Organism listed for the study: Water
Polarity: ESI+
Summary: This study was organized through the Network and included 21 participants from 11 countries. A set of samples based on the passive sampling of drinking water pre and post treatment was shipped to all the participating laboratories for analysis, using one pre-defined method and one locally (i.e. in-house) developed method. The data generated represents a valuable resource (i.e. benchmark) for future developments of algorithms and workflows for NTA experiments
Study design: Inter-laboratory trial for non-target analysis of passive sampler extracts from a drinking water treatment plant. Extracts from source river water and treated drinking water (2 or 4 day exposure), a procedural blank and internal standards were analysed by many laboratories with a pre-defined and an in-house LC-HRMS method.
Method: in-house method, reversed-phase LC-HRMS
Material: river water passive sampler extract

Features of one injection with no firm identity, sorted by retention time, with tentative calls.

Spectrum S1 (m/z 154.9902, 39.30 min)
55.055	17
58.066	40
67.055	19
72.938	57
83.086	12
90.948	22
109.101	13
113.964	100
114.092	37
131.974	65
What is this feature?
Likely iron adduct ion: FeC4H7N2O+. (p = 0.93)

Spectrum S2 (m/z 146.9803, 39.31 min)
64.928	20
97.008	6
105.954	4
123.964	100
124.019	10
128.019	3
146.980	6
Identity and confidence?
Likely inorganic or metal-containing ion. (p = 0.80)

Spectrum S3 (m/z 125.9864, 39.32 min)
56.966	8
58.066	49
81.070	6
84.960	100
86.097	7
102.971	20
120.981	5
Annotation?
Likely calcium adduct ion: CaC3H4NO2+. (p = 0.65)

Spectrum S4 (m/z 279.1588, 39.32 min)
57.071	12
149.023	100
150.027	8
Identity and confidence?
Ion C16H23O4+, likely [M+H]+ of C16H22O4; structure open. Class: Benzene and substituted derivatives. (p = 1.00).
Possible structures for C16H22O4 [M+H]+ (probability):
- Dibutyl phthalate, CCCCOC(=O)c1ccccc1C(=O)OCCCC 30%
- Diisobutyl phthalate, CC(C)COC(=O)c1ccccc1C(=O)OCC(C)C 11%
- not listed 59%

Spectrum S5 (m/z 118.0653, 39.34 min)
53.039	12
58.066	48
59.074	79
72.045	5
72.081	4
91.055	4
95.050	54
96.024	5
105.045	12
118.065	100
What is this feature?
The ion is C8H8N+.

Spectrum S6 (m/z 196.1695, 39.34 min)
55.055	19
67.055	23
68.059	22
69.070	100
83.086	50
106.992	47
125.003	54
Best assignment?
Best ion formula, uncertain: C12H22NO+. (p = 0.86)

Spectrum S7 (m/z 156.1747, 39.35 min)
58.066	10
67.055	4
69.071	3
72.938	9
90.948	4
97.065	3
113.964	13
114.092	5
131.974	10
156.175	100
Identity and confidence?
The ion is C10H22N+.

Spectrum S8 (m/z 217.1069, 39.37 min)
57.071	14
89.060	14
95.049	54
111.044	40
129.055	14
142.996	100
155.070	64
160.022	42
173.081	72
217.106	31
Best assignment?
Best ion formula, uncertain: C10H17O5+. (p = 0.52)

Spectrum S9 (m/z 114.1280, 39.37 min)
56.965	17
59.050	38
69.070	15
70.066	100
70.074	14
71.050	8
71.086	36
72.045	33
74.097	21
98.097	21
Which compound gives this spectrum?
Best ion formula, uncertain: C7H16N+. (p = 0.67)

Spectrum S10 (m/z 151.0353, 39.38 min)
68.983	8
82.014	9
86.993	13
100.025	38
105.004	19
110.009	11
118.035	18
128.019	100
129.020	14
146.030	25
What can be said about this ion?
Likely magnesium adduct ion: MgC5H7N2O2+. (p = 0.79)

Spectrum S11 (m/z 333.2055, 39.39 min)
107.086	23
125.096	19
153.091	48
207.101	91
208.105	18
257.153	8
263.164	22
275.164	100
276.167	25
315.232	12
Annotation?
[M+H]+ of C20H28O4; a weak lead is Cannabichromanon, CCCCCc1cc(O)c2c(c1)OC(C)(C)C(CCC(C)=O)C2=O or something close to it. Class: Benzopyrans. (p = 0.52).
Possible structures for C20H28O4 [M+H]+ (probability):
- Cannabichromanon, CCCCCc1cc(O)c2c(c1)OC(C)(C)C(CCC(C)=O)C2=O 33%
- not listed 67%

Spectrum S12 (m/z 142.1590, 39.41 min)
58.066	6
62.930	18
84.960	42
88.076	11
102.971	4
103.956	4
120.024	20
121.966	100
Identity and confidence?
The ion is C9H20N+. A better scan would help confirm this. Some main peaks are unassigned, so the spectrum may be mixed.

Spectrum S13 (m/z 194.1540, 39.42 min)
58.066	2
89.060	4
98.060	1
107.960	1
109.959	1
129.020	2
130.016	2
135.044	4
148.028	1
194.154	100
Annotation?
Best ion formula, uncertain: C12H20NO+. The call may need more than this one scan.

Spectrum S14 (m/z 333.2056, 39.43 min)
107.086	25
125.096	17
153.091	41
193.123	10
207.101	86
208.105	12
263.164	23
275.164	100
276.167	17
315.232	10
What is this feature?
[M+H]+ of C20H28O4; a weak lead is Cannabichromanon, CCCCCc1cc(O)c2c(c1)OC(C)(C)C(CCC(C)=O)C2=O or something close to it. Class: Benzopyrans. (p = 0.52).
Possible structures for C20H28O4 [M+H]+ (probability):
- Cannabichromanon, CCCCCc1cc(O)c2c(c1)OC(C)(C)C(CCC(C)=O)C2=O 33%
- not listed 67%

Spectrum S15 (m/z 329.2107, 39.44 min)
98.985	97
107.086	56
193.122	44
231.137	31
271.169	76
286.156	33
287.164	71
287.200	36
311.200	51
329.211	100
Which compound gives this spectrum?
Ion C21H29O3+, likely [M+H]+ of C21H28O3; structure open. Class: Benzopyrans. (p = 0.83).
Possible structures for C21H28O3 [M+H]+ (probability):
- CCCCCc1cc(O)c2c(c1)OC(C)(C)C1=C2C(=O)C(C)CC1 8%
- CCCCCc1cc(O)c2c(c1)OC(C)(C)C1=C2CC(C)CC1=O 8%
- not listed 84%

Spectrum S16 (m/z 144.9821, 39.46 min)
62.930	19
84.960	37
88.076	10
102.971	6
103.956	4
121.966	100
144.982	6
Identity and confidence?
Likely iron adduct ion: FeC3H7NO2+. (p = 0.97)

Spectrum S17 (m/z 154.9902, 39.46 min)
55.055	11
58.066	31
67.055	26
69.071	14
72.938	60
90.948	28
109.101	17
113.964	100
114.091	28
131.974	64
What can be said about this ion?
Likely iron adduct ion: FeC4H7N2O+. (p = 0.93)

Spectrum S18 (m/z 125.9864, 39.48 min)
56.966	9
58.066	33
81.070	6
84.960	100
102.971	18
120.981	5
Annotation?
Likely calcium adduct ion: CaC3H4NO2+. (p = 0.65)

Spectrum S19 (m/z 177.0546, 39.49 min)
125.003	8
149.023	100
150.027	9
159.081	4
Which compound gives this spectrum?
Best ion formula, uncertain: C10H9O3+. May be an in-source fragment. (p = 0.82)

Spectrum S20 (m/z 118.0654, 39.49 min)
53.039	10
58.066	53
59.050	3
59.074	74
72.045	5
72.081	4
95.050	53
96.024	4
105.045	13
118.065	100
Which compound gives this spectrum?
Best ion formula, uncertain: C8H8N+. The call may need more than this one scan.

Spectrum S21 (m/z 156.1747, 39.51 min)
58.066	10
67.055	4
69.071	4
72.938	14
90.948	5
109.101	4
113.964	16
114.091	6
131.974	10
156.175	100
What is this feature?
The ion is C10H22N+.

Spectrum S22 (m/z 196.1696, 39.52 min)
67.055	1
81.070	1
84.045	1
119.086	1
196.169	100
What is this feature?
Ion C12H22NO+, likely [M+H]+ of C12H21NO; structure open. (p = 0.79).
Possible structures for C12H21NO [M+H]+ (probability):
- 5-(1-aminoethyl)adamantan-2-ol, CC(N)C12CC3CC(C1)C(O)C(C3)C2 8%
- NC1C(O)C2CCCC2C2CCCC12 4%
- [2-(aminomethyl)-2-adamantyl]methanol, NCC1(CO)C2CC3CC(C2)CC1C3 4%
- not listed 84%

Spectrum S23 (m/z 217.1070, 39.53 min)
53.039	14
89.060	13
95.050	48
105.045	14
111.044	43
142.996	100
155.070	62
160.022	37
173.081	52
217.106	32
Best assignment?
Best ion formula, uncertain: C10H17O5+. (p = 0.52)

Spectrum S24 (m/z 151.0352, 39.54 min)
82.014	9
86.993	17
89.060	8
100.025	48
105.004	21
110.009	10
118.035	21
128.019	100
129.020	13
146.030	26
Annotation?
Likely magnesium adduct ion: MgC5H7N2O2+. (p = 0.79)

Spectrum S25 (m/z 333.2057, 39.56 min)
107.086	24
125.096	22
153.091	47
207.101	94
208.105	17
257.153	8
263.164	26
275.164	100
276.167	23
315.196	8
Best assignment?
[M+H]+ of C20H28O4; a weak lead is Cannabichromanon, CCCCCc1cc(O)c2c(c1)OC(C)(C)C(CCC(C)=O)C2=O or something close to it. Class: Benzopyrans. (p = 0.52).
Possible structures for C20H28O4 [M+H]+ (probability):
- Cannabichromanon, CCCCCc1cc(O)c2c(c1)OC(C)(C)C(CCC(C)=O)C2=O 33%
- not listed 67%

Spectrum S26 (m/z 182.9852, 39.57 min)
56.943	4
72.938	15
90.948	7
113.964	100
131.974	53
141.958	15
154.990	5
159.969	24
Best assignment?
Likely inorganic or metal-containing ion. (p = 0.80)

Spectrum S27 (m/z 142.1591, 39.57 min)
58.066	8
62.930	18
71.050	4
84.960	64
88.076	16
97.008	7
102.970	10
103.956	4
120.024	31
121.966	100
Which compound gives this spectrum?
The ion is C9H20N+. A better scan would help confirm this. Some main peaks are unassigned, so the spectrum may be mixed.

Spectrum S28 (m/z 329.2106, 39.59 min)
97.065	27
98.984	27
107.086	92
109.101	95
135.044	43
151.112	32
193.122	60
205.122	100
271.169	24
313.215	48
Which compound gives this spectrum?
Ion C21H29O3+, likely [M+H]+ of C21H28O3; structure open. (p = 0.75)

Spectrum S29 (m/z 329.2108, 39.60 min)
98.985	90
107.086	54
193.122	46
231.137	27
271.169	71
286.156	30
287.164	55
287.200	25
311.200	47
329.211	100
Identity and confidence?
Ion C21H29O3+, likely [M+H]+ of C21H28O3; structure open. Class: Benzopyrans. (p = 0.83).
Possible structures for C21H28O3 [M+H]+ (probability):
- CCCCCc1cc(O)c2c(c1)OC(C)(C)C1=C2C(=O)C(C)CC1 8%
- CCCCCc1cc(O)c2c(c1)OC(C)(C)C1=C2CC(C)CC1=O 8%
- not listed 84%

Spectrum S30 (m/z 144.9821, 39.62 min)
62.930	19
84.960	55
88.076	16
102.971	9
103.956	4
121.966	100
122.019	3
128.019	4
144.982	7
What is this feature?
Likely iron adduct ion: FeC3H7NO2+. (p = 0.97)
